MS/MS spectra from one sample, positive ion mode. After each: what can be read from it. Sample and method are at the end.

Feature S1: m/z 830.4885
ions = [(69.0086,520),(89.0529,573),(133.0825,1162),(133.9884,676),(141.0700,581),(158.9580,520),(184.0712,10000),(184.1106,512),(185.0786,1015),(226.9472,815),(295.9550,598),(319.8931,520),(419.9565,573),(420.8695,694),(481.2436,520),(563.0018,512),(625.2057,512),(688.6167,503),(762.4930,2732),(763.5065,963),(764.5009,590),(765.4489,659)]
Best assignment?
Small ions: 141.0700 C11H9+, 69.0086 C2HN2O+. Formula: undetermined. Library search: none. Elutes at 13.2 min.

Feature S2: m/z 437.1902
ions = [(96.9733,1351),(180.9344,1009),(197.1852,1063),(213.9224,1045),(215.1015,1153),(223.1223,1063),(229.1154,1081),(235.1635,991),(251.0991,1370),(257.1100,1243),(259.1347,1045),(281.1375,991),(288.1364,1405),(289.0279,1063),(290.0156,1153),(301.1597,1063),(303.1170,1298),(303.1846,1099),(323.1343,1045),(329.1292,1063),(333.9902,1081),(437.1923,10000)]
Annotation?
Best ion formula, uncertain: C24H30NaO6+. A better scan would help confirm this. Some main peaks are unassigned, so the spectrum may be mixed. Elutes at 6.2 min.

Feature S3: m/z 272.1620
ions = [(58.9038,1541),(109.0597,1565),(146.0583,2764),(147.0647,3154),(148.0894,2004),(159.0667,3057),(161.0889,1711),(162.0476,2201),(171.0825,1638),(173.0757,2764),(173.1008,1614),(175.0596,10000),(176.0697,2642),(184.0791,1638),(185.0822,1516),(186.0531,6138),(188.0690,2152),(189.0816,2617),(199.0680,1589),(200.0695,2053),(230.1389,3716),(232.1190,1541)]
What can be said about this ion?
Formula: undetermined. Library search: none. Elutes at 9.4 min.

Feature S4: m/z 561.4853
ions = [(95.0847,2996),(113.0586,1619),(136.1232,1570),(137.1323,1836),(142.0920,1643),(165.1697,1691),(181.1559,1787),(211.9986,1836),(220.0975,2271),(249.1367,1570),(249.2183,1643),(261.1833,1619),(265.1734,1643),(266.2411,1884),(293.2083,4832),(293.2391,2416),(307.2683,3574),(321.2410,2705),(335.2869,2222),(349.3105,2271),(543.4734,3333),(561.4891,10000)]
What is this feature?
Best ion formula, uncertain: C36H65O4+. A better scan would help confirm this. Some main peaks are unassigned, so the spectrum may be mixed. Elutes at 7.3 min.

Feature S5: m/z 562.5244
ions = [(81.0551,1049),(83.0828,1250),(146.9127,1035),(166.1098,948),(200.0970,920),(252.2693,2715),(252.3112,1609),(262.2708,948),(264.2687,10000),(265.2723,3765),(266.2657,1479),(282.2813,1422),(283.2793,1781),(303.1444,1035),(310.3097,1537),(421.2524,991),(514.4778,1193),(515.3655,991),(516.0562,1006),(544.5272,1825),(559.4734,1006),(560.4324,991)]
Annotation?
Best ion formula, uncertain: C36H68NO3+. A better scan would help confirm this. Elutes at 12.1 min.

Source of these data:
Organism or sample type: Pseudomonas aeruginosa
MS platform: maXis
Strain: PA14
Treatment: no bicarbonate (control)
Study: Bicarbonate and Pseudomonas 3D
